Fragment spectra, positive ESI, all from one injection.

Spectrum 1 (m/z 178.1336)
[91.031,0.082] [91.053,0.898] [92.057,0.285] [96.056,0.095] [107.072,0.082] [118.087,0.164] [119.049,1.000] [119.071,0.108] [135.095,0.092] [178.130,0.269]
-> Small ions: 118.087 C5H12NO2+. No formula scored well. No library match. Elutes at 16.9 min.

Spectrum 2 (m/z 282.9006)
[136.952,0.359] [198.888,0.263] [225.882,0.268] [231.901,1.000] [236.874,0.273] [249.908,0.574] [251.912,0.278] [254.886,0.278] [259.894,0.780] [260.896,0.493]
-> No formula scored well. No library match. Elutes at 17.2 min.

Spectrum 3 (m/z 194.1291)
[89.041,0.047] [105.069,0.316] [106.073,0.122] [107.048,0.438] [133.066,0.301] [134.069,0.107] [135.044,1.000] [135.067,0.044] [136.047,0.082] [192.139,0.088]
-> Tentative composition C10H16N3O+. This scan alone may not settle the call. Elutes at 16.8 min.

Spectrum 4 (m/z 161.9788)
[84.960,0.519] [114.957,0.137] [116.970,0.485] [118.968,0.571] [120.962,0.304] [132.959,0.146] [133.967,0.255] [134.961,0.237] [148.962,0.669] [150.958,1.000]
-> Likely inorganic or metal-containing ion. This scan alone may not settle the call. Confidence 0.78. Elutes at 17.0 min.

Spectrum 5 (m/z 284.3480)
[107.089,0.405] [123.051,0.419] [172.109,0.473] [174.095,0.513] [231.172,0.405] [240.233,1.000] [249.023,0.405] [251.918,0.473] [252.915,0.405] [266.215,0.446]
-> No formula scored well. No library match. Elutes at 16.2 min.

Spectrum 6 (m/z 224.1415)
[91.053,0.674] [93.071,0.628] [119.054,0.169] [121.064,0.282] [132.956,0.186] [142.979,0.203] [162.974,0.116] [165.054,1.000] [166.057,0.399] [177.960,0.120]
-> Small ions: 93.071 C7H9+. Ranked ion formulas (unconfirmed): C11H18N3O2+ (39% of fragment height). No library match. Elutes at 17.7 min.

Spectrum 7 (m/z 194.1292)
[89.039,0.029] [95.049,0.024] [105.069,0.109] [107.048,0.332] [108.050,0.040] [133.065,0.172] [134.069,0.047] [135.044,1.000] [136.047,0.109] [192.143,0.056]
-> Tentative composition C10H16N3O+. This scan alone may not settle the call. Some main peaks are unassigned, so the spectrum may be mixed. Elutes at 16.9 min.

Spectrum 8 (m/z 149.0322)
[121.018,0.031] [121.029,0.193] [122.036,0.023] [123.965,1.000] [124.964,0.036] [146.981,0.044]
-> Likely inorganic or metal-containing ion. Confidence 0.80. Elutes at 16.6 min.

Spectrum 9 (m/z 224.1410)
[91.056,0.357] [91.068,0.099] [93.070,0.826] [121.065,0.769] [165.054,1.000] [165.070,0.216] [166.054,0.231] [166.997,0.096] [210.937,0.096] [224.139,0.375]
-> Ranked ion formulas (unconfirmed): C11H18N3O2+ (54% of fragment height). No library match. Elutes at 17.7 min.

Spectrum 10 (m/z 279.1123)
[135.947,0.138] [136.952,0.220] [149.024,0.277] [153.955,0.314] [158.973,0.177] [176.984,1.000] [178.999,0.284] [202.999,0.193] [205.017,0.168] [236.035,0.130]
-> Likely metal adduct ion. Confidence 0.54. Elutes at 17.5 min.

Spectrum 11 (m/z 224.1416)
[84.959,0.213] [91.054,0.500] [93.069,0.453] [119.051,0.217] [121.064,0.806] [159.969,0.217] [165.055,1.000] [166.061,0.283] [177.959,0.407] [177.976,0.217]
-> Ranked ion formulas (unconfirmed): C11H18N3O2+ (47% of fragment height). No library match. Elutes at 17.2 min.

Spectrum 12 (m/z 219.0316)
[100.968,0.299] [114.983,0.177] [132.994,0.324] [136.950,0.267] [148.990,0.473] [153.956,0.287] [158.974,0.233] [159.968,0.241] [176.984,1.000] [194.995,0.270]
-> Likely inorganic or metal-containing ion. Confidence 0.80. Elutes at 17.2 min.

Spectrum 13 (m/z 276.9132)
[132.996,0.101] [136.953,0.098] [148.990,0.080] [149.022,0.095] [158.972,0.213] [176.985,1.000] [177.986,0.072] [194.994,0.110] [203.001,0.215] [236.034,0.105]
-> Likely iron adduct ion: FeC6H5O7S+. This scan alone may not settle the call. Confidence 0.72. Elutes at 17.3 min.

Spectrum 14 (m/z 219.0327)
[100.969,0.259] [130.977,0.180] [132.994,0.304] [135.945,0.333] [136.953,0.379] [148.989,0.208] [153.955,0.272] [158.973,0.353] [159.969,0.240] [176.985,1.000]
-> Likely inorganic or metal-containing ion. Confidence 0.80. Elutes at 17.8 min.

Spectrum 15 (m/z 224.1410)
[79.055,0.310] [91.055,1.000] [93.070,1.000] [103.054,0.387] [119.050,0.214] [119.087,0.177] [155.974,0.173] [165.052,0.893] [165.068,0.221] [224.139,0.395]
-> Ranked ion formulas (unconfirmed): C11H18N3O2+ (61% of fragment height). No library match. Elutes at 17.9 min.
